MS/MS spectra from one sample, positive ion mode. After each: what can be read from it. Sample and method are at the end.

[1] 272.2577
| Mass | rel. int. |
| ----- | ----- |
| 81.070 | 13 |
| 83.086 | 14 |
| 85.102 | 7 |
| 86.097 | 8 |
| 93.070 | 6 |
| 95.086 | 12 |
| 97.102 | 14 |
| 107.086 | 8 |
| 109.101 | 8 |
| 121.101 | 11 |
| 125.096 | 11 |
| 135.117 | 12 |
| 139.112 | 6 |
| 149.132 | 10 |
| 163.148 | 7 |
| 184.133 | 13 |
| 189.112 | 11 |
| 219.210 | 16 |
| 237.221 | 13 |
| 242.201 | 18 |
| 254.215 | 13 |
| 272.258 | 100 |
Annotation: Ion formula C16H34NO2+; adduct and structure open. Elutes at 4.1 min.
Assigned peaks: m/z 81.070 C6H9+; m/z 83.086 C6H11+; m/z 85.102 C6H13+; m/z 93.070 C7H9+; m/z 95.086 C7H11+; m/z 97.102 C7H13+; m/z 107.086 C8H11+; m/z 109.101 C8H13+; m/z 121.101 C9H13+; m/z 125.096 C8H13O+; m/z 135.117 C10H15+; m/z 139.112 C9H15O+; m/z 149.132 C11H17+; m/z 219.210 C16H27+; m/z 237.221 C16H29O+; m/z 272.258 C16H34NO2+ (precursor)

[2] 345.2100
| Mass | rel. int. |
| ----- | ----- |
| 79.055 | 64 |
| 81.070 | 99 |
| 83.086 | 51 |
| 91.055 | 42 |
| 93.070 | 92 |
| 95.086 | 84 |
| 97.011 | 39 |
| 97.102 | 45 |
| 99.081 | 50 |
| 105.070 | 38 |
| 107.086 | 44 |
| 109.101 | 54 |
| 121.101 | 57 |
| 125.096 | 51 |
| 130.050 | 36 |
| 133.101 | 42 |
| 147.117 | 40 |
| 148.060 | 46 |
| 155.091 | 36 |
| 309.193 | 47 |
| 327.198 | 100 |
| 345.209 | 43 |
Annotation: Low-mass fragments fit 147.117 C11H15+, 133.101 C10H13+, 130.050 C5H8NO3+, 121.101 C9H13+, 109.101 C8H13+, 107.086 C8H11+, 105.070 C8H9+, 99.081 C6H11O+, 97.102 C7H13+, 95.086 C7H11+, 93.070 C7H9+, 91.055 C7H7+, 83.086 C6H11+, 81.070 C6H9+, 79.055 C6H7+. Commonly read as 91.055 (benzyl or tropylium), though other structures fit. Elutes at 4.0 min.

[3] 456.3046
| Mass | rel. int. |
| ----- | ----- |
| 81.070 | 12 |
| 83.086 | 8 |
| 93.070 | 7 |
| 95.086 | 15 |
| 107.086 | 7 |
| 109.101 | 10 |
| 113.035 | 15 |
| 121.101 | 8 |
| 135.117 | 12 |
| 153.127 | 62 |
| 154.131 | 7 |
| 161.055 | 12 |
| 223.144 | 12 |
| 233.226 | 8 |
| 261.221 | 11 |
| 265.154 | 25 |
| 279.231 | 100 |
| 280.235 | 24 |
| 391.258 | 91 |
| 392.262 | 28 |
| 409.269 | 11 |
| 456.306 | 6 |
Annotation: Low-mass fragments fit 135.117 C10H15+, 121.101 C9H13+, 113.035 C4H5N2O2+, 109.101 C8H13+, 107.086 C8H11+, 95.086 C7H11+, 93.070 C7H9+, 83.086 C6H11+, 81.070 C6H9+. Elutes at 4.1 min.

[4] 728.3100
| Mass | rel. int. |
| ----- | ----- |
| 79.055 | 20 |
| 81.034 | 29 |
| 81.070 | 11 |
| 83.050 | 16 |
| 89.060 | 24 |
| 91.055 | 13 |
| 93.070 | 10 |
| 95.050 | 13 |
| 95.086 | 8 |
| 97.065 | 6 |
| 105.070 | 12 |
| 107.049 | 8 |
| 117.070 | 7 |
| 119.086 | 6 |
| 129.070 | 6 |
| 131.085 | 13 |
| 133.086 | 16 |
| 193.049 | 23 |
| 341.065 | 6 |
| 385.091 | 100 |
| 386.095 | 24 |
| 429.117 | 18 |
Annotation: Likely formula C34H46O16 ([M+NH4]+, ion C34H50NO16+). Elutes at 4.0 min.
Assigned peaks: m/z 79.055 C6H7+; m/z 81.034 C5H5O+; m/z 81.070 C6H9+; m/z 83.050 C5H7O+; m/z 89.060 C4H9O2+; m/z 91.055 C7H7+; m/z 93.070 C7H9+; m/z 95.050 C6H7O+; m/z 95.086 C7H11+; m/z 97.065 C6H9O+; m/z 105.070 C8H9+; m/z 107.049 C7H7O+; m/z 117.070 C9H9+; m/z 119.086 C9H11+; m/z 129.070 C10H9+; m/z 131.085 C10H11+; m/z 133.086 C6H13O3+; m/z 193.049 C10H9O4+; m/z 341.065 C18H13O7+; m/z 385.091 C20H17O8+
Possible structures for C34H46O16 [M+NH4]+ (probability): O=C(OCCOCCOCCOCCO)c1ccc(C(=O)OCCOC(=O)c2ccc(C(=O)OCCOCCOCCOCCO)cc2)cc1 (in silico) (0.10); O=C(OCCOCCOCCOCCO)c1cccc(C(=O)OCCOC(=O)c2cccc(C(=O)OCCOCCOCCOCCO)c2)c1 (in silico) (0.03); other (0.87)

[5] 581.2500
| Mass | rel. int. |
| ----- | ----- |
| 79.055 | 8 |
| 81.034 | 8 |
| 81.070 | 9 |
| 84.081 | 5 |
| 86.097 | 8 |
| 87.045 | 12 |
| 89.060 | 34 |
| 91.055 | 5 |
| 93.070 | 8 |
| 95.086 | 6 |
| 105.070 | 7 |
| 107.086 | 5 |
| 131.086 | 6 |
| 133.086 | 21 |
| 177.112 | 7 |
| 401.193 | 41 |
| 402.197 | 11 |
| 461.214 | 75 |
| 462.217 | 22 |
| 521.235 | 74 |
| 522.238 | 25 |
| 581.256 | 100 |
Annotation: Low-mass fragments fit 131.086 C10H11+, 107.086 C8H11+, 105.070 C8H9+, 95.086 C7H11+, 93.070 C7H9+, 91.055 C7H7+, 89.060 C4H9O2+, 87.045 C4H7O2+, 86.097 C5H12N+, 84.081 C5H10N+, 81.070 C6H9+, 81.034 C5H5O+, 79.055 C6H7+. Commonly read as 89.060 (polyethylene glycol unit), though other structures fit. Elutes at 4.0 min.

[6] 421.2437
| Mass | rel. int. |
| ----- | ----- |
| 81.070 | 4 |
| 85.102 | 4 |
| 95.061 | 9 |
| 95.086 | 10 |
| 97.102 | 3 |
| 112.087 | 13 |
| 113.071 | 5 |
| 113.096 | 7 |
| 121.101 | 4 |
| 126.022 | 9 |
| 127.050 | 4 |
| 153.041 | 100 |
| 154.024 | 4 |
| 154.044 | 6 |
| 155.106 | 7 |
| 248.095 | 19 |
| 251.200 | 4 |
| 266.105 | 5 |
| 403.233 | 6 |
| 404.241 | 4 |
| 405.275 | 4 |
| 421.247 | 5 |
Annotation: Likely formula C21H32N4O5 ([M+H]+, ion C21H33N4O5+). This scan alone may not settle the call. Elutes at 4.0 min.
Assigned peaks: m/z 81.070 C6H9+; m/z 85.102 C6H13+; m/z 95.061 C5H7N2+; m/z 95.086 C7H11+; m/z 112.087 C5H10N3+; m/z 113.071 C5H9N2O+; m/z 113.096 C7H13O+; m/z 121.101 C9H13+; m/z 153.041 C5H5N4O2+; m/z 154.024 C5H4N3O3+; m/z 155.106 C9H15O2+; m/z 251.200 C16H27O2+; m/z 403.233 C21H31N4O4+; m/z 421.247 C21H33N4O5+ (precursor)

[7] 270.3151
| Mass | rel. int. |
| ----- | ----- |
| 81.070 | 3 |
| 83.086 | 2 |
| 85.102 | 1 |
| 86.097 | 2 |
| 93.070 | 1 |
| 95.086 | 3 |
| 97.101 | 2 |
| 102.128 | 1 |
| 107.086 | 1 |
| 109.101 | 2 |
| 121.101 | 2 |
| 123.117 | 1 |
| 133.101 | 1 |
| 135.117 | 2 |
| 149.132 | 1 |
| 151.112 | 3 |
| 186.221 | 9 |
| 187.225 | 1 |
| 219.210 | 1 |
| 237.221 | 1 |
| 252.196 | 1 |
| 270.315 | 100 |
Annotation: Ion formula C18H40N+; adduct and structure open. Elutes at 4.0 min.

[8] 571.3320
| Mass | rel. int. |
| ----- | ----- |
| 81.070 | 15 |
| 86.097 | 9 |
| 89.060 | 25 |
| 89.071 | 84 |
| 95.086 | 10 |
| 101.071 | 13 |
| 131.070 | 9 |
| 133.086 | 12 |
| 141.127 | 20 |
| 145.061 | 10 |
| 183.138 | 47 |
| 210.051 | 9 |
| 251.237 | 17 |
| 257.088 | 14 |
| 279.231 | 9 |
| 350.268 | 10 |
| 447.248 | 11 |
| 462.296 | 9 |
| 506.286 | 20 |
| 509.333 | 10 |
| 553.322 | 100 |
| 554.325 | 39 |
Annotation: Losses from the precursor: H2O to 553.322. Low-mass fragments fit 145.061 C5H9N2O3+, 101.071 C4H9N2O+, 95.086 C7H11+, 89.071 C3H9N2O+, 89.060 C4H9O2+, 86.097 C5H12N+, 81.070 C6H9+. Commonly read as 89.060 (polyethylene glycol unit), though other structures fit. Candidate ion formulas, none certain: C27H47N4O9+ (score 0.13, explains 93%). Elutes at 4.1 min.

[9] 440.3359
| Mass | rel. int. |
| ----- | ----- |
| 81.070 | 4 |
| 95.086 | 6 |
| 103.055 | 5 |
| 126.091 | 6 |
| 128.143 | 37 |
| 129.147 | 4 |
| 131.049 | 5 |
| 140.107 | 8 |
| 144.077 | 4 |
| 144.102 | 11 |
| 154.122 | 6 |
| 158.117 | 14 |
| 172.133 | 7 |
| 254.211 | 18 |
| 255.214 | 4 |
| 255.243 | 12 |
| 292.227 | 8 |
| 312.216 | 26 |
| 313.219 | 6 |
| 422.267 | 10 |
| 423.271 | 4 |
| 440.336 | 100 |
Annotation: Tentative composition C25H46NO5+. The call may need more than this one scan. Elutes at 4.1 min.
Assigned peaks: m/z 81.070 C6H9+; m/z 95.086 C7H11+; m/z 103.055 C8H7+; m/z 131.049 C9H7O+; m/z 154.122 C9H16NO+; m/z 158.117 C8H16NO2+; m/z 172.133 C9H18NO2+; m/z 254.211 C15H28NO2+; m/z 292.227 C18H30NO2+; m/z 312.216 C17H30NO4+; m/z 440.336 C25H46NO5+ (precursor)

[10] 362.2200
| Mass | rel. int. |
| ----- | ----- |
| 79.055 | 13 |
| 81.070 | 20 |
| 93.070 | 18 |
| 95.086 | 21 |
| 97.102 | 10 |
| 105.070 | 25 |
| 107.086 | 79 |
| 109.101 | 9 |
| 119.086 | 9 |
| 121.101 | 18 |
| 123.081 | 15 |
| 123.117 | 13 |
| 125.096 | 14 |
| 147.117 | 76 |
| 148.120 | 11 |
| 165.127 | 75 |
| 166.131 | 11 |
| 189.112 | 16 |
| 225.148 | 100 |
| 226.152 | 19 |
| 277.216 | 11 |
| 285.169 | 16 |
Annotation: Low-mass fragments fit 147.117 C11H15+, 123.117 C9H15+, 121.101 C9H13+, 119.086 C9H11+, 109.101 C8H13+, 107.086 C8H11+, 105.070 C8H9+, 97.102 C7H13+, 95.086 C7H11+, 93.070 C7H9+, 81.070 C6H9+, 79.055 C6H7+. Elutes at 4.1 min.

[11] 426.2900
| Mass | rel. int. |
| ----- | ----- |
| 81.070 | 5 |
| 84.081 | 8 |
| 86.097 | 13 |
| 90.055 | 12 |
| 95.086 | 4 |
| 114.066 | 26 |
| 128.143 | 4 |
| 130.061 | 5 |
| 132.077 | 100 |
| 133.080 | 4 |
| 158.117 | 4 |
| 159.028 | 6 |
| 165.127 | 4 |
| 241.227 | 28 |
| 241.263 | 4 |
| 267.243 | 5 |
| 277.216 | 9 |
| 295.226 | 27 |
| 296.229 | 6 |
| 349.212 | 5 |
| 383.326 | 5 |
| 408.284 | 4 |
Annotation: Low-mass fragments fit 90.055 C3H8NO2+, 86.097 C5H12N+, 84.081 C5H10N+. Elutes at 4.1 min.

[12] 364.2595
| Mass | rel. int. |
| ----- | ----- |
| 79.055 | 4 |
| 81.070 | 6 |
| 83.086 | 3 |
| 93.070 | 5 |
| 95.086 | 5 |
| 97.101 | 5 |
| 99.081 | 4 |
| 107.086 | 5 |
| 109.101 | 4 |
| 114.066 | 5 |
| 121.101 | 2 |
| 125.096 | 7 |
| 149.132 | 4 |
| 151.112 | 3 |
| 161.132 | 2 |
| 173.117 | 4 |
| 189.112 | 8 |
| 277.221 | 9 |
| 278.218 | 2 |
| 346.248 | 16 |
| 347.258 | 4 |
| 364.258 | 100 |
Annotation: Low-mass fragments fit 161.132 C12H17+, 149.132 C11H17+, 121.101 C9H13+, 109.101 C8H13+, 107.086 C8H11+, 99.081 C6H11O+, 97.101 C7H13+, 95.086 C7H11+, 93.070 C7H9+, 83.086 C6H11+, 81.070 C6H9+, 79.055 C6H7+. Elutes at 4.0 min.

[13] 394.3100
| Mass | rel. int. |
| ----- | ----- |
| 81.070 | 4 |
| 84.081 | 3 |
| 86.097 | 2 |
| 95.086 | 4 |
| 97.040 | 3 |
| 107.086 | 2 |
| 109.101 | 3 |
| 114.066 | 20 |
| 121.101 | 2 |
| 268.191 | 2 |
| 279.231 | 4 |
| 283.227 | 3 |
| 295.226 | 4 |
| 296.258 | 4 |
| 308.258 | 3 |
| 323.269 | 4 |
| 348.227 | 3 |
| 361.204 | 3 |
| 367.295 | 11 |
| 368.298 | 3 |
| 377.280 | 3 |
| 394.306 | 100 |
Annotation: Low-mass fragments fit 121.101 C9H13+, 109.101 C8H13+, 107.086 C8H11+, 97.040 C4H5N2O+, 95.086 C7H11+, 86.097 C5H12N+, 84.081 C5H10N+, 81.070 C6H9+. Commonly read as 84.081 (lysine or pipecolate immonium), though other structures fit. Elutes at 4.0 min.

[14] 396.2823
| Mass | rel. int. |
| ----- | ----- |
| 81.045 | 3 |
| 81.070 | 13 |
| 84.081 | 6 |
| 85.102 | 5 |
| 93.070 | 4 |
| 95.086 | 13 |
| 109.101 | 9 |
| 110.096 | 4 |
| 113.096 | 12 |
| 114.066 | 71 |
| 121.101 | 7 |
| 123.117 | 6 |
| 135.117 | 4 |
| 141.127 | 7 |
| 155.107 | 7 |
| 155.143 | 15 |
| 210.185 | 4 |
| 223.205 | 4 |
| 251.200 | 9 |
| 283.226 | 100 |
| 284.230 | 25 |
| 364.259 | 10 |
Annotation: Low-mass fragments fit 123.117 C9H15+, 121.101 C9H13+, 114.066 C4H8N3O+, 109.101 C8H13+, 95.086 C7H11+, 84.081 C5H10N+, 81.070 C6H9+. Elutes at 4.1 min.

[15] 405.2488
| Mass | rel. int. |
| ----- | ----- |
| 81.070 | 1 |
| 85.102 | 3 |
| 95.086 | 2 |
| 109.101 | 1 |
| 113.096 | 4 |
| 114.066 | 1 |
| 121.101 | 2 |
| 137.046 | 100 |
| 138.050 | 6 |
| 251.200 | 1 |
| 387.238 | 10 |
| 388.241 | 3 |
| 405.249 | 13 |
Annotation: Likely formula C21H32N4O4 ([M+H]+, ion C21H33N4O4+). Elutes at 4.1 min.
Assigned peaks: m/z 137.046 C5H5N4O+; m/z 387.238 C21H31N4O3+; m/z 405.249 C21H33N4O4+ (precursor)
Possible structures for C21H32N4O4 [M+H]+ (probability): O=C(O)CCCCCCCCCCCCCCC(=O)n1cnc2c(=O)[nH]cnc21 (in silico) (0.07); CCCCCCC(C(=O)CCCCCCCC(=O)O)n1cnc2c(=O)[nH]cnc21 (in silico) (0.03); other (0.90)

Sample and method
Organism: Homo sapiens
Acquired on: Q Exactive
Preparation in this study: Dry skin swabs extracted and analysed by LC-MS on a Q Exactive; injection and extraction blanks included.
Material: skin swab, left hip (dry swab)
Time: 16 days since placement
Clinical group: post rupture
Title: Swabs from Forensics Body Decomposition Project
Tags: Corpse, Swab, Decomposition
